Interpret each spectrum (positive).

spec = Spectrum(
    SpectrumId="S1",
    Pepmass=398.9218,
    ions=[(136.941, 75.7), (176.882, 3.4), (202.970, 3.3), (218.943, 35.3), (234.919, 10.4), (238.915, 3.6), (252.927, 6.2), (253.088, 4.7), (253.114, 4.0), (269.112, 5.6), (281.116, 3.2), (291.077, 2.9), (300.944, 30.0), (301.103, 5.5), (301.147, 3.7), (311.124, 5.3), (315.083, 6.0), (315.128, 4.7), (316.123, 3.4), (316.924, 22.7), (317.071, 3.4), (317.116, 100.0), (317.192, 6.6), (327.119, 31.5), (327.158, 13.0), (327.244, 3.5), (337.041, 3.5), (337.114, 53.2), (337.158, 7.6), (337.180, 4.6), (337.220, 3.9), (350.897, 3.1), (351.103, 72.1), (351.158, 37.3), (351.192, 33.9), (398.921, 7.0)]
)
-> Reads as inorganic or metal-containing ion. This scan alone may not settle the call. Retention 0.5 min.

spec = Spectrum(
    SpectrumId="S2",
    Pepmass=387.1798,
    ions=[(69.036, 1.2), (79.056, 1.2), (105.072, 49.1), (119.050, 1.9), (121.030, 4.4, "C7H5O2+"), (121.066, 8.7, "C8H9O+"), (129.054, 2.2), (147.065, 2.1), (149.024, 100.0, "C8H5O3+"), (205.086, 8.8, "C12H13O3+"), (219.060, 1.1), (267.124, 2.3), (279.097, 3.8), (279.157, 6.5), (281.104, 1.1), (387.181, 39.8, "C22H27O6+ precursor")]
)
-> Likely formula C22H26O6 ([M+H]+, ion C22H27O6+). Retention 0.5 min.
Structure candidates for C22H26O6 [M+H]+, most likely first: 17% Cc1ccc(C2OC3COC(c4ccc(C)cc4)OC3C(C(O)CO)O2)cc1; 5% Cc1ccccc1C1OC2COC(c3ccccc3C)OC2C(C(O)CO)O1; 5% Cc1ccc(C2OCC(C(O)C(O)C3COC(c4ccc(C)cc4)O3)O2)cc1; 5% Cc1ccccc1C1(C)OC2COC(c3ccccc3)OC2C(C(O)CO)O1; 68% something else

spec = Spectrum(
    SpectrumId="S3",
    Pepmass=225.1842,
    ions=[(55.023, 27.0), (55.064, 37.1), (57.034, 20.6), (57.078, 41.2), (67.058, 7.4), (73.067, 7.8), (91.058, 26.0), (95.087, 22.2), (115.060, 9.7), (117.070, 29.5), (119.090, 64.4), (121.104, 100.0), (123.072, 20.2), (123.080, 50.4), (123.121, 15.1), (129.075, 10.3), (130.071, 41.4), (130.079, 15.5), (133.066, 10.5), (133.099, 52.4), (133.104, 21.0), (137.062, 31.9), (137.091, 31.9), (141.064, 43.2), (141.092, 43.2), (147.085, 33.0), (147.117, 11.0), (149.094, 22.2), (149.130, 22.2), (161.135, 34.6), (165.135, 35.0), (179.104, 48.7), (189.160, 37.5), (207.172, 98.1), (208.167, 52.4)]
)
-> The ion is C14H25O2+. Much of the strong signal is not assigned to this ion. Retention 0.5 min.

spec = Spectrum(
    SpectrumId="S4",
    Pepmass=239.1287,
    ions=[(51.029, 1.2), (53.043, 4.9), (57.036, 2.1), (59.052, 17.3), (77.043, 1.8), (79.056, 1.5), (91.057, 1.6), (105.036, 25.7), (119.083, 1.6), (120.096, 2.3), (121.104, 1.9), (123.045, 3.1), (123.084, 6.1), (128.033, 1.9), (128.065, 2.6), (135.083, 3.2), (139.113, 1.3), (148.088, 2.1), (151.032, 2.1), (151.110, 2.6), (161.143, 1.8), (163.077, 100.0, "C10H11O2+ loss of C3H8O2"), (165.129, 3.9), (183.120, 1.5), (193.120, 5.4), (197.093, 2.0), (207.139, 1.6), (221.119, 1.3), (221.156, 1.7), (221.185, 3.2), (221.200, 3.0), (225.094, 1.7), (225.147, 8.8), (225.161, 2.6), (225.180, 1.9), (239.129, 9.2, "C13H19O4+ precursor")]
)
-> Likely formula C13H18O4 ([M+H]+, ion C13H19O4+). This scan alone may not settle the call. Retention 0.5 min.
Structure candidates for C13H18O4 [M+H]+, most likely first: 12% 2-[2-(2-methoxyethoxy)ethoxy]-1-phenylethanone, COCCOCCOCC(=O)c1ccccc1; 8% 1-(2-hydroxypropoxy)propan-2-yl benzoate, CC(O)COCC(C)OC(=O)c1ccccc1; 80% something else

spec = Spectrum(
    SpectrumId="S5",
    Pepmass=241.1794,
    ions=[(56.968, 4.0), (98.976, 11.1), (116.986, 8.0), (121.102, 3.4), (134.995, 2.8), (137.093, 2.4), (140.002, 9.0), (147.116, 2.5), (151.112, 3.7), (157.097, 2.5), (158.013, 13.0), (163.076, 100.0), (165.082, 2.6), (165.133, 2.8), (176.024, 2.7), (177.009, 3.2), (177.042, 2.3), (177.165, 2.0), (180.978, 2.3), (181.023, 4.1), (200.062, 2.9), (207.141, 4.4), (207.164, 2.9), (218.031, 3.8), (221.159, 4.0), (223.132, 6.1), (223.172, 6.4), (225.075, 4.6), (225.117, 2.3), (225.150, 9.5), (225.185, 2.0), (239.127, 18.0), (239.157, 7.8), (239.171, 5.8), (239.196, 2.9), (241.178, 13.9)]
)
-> Best ion formula, uncertain: C14H25O3+. Much of the strong signal is not assigned to this ion. Retention 0.5 min.

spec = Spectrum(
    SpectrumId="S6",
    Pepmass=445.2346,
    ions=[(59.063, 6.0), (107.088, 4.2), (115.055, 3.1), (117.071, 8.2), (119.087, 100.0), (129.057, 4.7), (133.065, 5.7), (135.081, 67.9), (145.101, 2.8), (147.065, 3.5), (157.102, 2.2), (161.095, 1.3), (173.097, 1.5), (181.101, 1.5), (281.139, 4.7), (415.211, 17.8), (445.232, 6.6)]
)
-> Small ions: 119.087 C9H11+, 117.071 C9H9+. Retention 0.6 min.

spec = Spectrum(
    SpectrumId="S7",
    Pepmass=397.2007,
    ions=[(117.074, 2.5), (119.087, 100.0, "C9H11+"), (123.086, 1.1), (133.066, 41.2), (135.084, 1.4), (149.025, 10.2, "C8H5O3+"), (150.026, 8.7), (151.074, 1.3), (171.115, 1.6), (191.113, 1.1), (199.115, 1.3), (205.092, 1.5), (206.086, 2.9), (263.136, 1.0), (279.134, 3.6), (279.197, 1.4), (279.227, 1.0), (280.159, 1.3), (297.138, 15.0), (297.163, 1.8), (297.188, 2.5), (297.210, 1.1), (297.226, 1.6), (397.200, 38.5, "C24H29O5+ precursor")]
)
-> The ion is C24H29O5+. This scan alone may not settle the call. Retention 0.6 min.
Structure candidates for C24H30O6 [M+H-H2O]+, most likely first: 17% Dimethyldibenzylidene sorbitol, Cc1ccc(C2OC3COC(c4ccc(C)c(C)c4)OC3C(C(O)CO)O2)cc1C; 6% Cc1ccc(C)c(C2OC3COC(c4cc(C)ccc4C)OC3C(C(O)CO)O2)c1; 77% something else

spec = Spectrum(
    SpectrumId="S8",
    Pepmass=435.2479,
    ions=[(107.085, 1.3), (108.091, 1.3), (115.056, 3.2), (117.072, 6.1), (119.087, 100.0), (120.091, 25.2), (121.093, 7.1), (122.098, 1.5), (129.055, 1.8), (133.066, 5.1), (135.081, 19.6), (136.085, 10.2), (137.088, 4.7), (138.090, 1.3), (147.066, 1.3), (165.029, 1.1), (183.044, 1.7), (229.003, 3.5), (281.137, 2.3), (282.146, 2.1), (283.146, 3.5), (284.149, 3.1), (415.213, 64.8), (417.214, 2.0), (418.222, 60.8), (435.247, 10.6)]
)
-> Neutral losses: NH3 to 418.222. Small ions: 135.081 C9H11O+. Retention 0.6 min.

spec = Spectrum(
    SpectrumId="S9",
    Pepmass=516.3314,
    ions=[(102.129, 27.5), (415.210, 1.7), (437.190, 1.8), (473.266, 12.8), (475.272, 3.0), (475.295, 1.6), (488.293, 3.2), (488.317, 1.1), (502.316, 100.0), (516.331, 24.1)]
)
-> Tentative formulas, best first: C30H46NO6+ 0.14. Retention 0.6 min.

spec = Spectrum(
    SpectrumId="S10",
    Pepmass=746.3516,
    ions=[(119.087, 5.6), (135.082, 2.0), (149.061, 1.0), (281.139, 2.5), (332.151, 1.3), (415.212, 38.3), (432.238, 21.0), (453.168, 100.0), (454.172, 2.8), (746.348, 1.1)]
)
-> Tentative formulas, best first: C42H52NO11+ 0.29. Retention 0.7 min.

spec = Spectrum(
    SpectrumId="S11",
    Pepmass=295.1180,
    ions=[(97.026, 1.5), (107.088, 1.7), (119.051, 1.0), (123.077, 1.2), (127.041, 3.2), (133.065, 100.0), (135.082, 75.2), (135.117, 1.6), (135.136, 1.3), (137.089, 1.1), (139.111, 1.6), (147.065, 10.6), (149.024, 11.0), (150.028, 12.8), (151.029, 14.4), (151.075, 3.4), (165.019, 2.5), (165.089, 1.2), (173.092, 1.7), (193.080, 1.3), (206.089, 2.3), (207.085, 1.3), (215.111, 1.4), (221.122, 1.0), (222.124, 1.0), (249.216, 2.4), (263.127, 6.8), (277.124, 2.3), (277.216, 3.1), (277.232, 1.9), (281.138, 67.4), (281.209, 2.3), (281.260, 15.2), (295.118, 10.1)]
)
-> Neutral losses: C6H10O5 to 133.065. Small ions: 135.082 C9H11O+. Retention 0.7 min.

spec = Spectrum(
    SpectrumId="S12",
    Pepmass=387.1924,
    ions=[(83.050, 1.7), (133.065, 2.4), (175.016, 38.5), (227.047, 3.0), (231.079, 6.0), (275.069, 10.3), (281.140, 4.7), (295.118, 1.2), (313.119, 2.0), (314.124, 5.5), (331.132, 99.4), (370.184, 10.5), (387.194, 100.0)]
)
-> Tentative formulas, best first: C19H32O6P+ 0.30. Neutral losses: C4H8 to 331.132. Retention 0.7 min.

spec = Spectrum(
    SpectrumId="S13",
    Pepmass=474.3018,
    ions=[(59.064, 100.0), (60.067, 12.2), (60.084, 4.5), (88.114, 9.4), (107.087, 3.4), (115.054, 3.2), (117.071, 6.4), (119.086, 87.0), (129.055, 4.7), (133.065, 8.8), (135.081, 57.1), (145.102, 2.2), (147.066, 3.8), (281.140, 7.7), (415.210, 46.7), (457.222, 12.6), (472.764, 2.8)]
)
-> Small ions: 119.086 C9H11+, 117.071 C9H9+. Retention 0.7 min.

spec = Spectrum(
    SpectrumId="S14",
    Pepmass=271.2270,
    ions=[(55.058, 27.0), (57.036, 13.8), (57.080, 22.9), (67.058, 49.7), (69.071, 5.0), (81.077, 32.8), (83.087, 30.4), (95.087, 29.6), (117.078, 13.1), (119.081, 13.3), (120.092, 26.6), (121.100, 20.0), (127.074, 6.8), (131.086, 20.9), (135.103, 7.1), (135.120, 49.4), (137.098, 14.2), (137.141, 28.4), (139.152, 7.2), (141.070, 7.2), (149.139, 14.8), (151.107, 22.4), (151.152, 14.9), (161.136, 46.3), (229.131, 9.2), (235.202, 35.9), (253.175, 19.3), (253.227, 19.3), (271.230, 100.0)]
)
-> Best ion formula, uncertain: C16H31O3+. Much of the strong signal is not assigned to this ion. Retention 0.8 min.

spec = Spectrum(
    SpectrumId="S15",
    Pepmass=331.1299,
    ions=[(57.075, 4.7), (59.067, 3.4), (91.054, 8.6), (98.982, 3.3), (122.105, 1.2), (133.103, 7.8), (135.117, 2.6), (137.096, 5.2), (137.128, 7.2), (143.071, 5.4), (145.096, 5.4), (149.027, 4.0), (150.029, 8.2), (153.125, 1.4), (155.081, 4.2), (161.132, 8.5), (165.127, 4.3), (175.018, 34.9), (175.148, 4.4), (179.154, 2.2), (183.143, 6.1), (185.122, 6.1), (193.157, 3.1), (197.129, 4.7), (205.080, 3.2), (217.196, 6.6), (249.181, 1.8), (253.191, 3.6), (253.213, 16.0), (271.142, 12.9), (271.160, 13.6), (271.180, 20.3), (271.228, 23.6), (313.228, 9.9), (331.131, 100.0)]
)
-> Small ions: 135.117 C10H15+, 91.054 C7H7+. Retention 0.8 min.

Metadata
Source: Mus musculus
Sample: material: retinal tissue; method: QTOF positive mode; sex: male; time: 1 year old
Study: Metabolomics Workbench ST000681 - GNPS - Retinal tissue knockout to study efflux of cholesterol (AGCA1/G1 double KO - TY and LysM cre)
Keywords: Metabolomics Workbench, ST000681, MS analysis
